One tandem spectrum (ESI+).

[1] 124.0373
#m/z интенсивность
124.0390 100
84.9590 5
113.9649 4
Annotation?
Likely inorganic or metal-containing ion. A better scan would help confirm this. Retention 286 s.

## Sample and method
Organism: Mus musculus
MS platform: maXis
Preparation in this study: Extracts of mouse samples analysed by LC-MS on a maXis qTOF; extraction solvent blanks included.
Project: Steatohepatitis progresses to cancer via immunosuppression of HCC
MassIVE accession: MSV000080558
